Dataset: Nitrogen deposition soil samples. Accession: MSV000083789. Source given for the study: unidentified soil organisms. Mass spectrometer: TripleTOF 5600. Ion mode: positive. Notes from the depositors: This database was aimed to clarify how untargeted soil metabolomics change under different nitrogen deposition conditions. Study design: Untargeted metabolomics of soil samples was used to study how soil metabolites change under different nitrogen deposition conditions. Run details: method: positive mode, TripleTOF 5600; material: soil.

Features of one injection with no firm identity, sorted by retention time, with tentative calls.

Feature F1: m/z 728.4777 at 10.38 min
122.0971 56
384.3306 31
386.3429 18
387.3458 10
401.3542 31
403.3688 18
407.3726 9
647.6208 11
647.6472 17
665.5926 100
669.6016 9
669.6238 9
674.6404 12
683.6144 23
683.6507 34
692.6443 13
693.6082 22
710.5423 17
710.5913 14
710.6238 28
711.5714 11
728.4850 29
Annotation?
Small ions: 122.0971 C8H12N+.

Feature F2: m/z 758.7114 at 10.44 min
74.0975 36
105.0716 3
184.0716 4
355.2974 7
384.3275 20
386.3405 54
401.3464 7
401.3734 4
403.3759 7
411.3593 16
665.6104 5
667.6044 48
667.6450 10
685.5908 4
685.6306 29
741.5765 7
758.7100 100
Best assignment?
Neutral losses: C3H9NO2 to 667.6450. Small ions: 74.0975 C4H12N+.

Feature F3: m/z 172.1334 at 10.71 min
55.0565 36
57.0378 12
67.0552 100 C5H7+
81.0779 7
83.0888 11
91.0547 46 C7H7+ loss of C2H11NO2
95.0877 15
109.1005 8 C8H13+ loss of CH5NO2
What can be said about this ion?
Best ion formula, uncertain: C9H18NO2+. This spectrum alone may not be enough to confirm it. (p = 0.64)

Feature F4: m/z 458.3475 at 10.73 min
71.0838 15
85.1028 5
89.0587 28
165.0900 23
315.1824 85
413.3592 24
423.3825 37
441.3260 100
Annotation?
The ion is C25H48NO6+.

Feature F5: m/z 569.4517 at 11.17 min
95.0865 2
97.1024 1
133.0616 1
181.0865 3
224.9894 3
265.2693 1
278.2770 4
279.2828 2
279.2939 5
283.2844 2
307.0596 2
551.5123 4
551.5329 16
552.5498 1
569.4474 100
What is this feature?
Small ions: 97.1024 C7H13+, 95.0865 C7H11+.

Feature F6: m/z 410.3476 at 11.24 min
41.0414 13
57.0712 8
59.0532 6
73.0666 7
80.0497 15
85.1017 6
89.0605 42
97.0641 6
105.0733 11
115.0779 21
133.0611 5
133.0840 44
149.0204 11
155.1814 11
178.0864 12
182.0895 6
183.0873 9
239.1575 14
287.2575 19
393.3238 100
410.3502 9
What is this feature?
Neutral losses: NH3 to 393.3238. Small ions: 89.0605 C4H9O2+, 85.1017 C6H13+, 80.0497 C5H6N+, 57.0712 C4H9+. Commonly read as 89.0605 (polyethylene glycol unit), though other structures fit.

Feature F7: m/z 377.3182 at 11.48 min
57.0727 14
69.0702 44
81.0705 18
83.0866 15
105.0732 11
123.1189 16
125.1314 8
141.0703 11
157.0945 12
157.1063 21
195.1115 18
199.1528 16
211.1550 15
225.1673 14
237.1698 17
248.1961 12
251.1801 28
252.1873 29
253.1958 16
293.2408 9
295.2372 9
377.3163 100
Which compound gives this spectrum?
Best ion formula, uncertain: C28H41+.

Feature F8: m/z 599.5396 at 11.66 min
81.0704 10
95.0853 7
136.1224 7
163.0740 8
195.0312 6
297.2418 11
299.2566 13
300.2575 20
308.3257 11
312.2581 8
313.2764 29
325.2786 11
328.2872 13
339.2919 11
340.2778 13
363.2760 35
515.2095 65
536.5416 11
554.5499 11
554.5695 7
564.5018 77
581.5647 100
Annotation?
Neutral losses: H2O + NH3 to 564.5018. Small ions: 81.0704 C6H9+.

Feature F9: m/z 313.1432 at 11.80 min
73.0274 25 C3H5O2+
77.0388 28 C6H5+
90.0693 14
91.0543 100 C7H7+
105.0688 40 C8H9+
107.0487 53 C7H7O+
115.0557 24 C9H7+
121.0638 24 C8H9O+
128.0582 17
131.0478 19 C9H7O+
133.0654 55 C9H9O+
144.0558 20
145.0650 31 C10H9O+
147.0837 40
149.0220 41 C8H5O3+
152.0609 14
159.0781 23
190.0821 15
191.0824 15
195.1039 15
207.1015 21 C12H15O3+
210.0737 40
What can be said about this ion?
Likely formula C19H20O4 ([M+H]+, ion C19H21O4+). (p = 0.84)

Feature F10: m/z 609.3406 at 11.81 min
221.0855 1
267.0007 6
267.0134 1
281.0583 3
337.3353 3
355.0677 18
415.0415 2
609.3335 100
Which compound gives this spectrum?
Best ion formula, uncertain: C34H50NaO8+. This ion alone may not settle the call.

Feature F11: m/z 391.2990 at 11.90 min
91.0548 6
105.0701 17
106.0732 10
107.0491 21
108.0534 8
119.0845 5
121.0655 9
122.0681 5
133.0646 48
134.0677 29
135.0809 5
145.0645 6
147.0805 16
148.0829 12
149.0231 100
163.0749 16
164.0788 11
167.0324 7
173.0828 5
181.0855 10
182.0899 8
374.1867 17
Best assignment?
Small ions: 105.0701 C8H9+, 91.0548 C7H7+.

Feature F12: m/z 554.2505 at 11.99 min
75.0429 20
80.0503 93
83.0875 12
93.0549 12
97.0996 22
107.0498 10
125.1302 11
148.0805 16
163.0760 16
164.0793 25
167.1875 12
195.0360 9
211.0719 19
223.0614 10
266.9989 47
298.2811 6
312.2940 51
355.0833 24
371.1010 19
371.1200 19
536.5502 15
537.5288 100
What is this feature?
Small ions: 97.0996 C7H13+, 80.0503 C5H6N+, 75.0429 C3H7O2+.

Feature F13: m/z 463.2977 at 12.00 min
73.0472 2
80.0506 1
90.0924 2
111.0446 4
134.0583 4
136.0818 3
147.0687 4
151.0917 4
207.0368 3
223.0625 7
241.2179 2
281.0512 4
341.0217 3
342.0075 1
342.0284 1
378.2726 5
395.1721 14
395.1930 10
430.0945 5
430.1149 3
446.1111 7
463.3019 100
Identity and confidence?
Small ions: 90.0924 C4H12NO+, 80.0506 C5H6N+.

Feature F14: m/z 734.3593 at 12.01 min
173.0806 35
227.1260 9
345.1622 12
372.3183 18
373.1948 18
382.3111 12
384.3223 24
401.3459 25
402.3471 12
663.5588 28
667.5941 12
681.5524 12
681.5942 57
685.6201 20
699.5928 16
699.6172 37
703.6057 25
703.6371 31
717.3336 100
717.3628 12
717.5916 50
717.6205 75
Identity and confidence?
Neutral losses: NH3 to 717.3336.

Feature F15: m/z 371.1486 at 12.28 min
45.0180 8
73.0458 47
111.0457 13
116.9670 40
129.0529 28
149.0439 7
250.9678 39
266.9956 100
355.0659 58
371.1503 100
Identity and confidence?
Reads as siloxane background ion. (p = 0.95)

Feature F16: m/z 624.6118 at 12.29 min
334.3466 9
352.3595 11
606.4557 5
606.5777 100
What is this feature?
Ranked ion formulas (unconfirmed): C43H78NO+ (score 0.28, explains 63%).

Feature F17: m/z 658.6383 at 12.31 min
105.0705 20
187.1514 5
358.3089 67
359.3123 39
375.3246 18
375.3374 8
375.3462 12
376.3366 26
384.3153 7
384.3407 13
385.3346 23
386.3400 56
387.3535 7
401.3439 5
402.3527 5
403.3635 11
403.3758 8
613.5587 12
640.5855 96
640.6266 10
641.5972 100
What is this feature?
Neutral losses: H2O to 640.6266. Small ions: 105.0705 C8H9+.

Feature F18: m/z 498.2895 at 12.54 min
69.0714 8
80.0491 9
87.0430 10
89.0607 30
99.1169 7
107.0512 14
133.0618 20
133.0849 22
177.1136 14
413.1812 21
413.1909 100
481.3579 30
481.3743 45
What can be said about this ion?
Small ions: 99.1169 C7H15+, 89.0607 C4H9O2+, 87.0430 C4H7O2+, 69.0714 C5H9+. Commonly read as 89.0607 (polyethylene glycol unit), though other structures fit.

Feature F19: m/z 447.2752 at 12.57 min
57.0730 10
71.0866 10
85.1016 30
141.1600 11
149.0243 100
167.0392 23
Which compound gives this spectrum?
Small ions: 85.1016 C6H13+, 71.0866 C5H11+.

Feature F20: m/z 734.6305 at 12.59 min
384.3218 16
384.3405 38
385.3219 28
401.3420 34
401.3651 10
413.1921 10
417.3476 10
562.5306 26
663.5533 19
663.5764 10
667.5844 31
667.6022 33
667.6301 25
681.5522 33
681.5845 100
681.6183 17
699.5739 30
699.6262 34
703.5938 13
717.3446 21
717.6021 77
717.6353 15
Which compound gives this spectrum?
Neutral losses: NH3 to 717.6021, CH5N to 703.5938. Ranked ion formulas (unconfirmed): C45H84NO6+ (score 0.76, explains 77%). Top candidate: [M+NH4]+ of C45H80O6. Under C45H84NO6+: fragment formulas: 717.6021 C45H81O6+, 703.5938 C44H79O6+, 681.5845 C45H77O4+, 667.6301 C42H83O5+, 667.5844 C41H79O6+, 663.5764 C45H75O3+, 663.5533 C41H75O6+, 401.3420 C27H45O2+.

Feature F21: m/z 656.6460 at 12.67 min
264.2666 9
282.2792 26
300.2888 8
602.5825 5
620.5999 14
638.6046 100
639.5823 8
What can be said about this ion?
Ranked ion formulas (unconfirmed): C43H82N3O+ (score 0.11, explains 63%).

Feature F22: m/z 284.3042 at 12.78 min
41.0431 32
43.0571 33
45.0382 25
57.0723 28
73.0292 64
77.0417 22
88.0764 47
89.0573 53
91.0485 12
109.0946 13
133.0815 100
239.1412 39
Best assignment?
Small ions: 73.0292 C3H5O2+.
